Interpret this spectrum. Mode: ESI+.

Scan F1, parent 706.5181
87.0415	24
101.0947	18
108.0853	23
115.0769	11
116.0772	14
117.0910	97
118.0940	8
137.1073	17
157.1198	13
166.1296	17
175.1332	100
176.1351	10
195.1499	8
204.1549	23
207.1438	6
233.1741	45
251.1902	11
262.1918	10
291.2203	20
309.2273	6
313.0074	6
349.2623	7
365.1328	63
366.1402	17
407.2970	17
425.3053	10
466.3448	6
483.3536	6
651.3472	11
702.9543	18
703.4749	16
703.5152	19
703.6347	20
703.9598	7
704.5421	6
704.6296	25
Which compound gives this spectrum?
Small ions: 137.1073 C8H13N2+, 117.0910 C6H13O2+. No formula scored well. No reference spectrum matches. tR 8.2 min.

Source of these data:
Organism: Homo sapiens
Acquired on: maXis
Material: feces
Dataset: Danone fermentation study
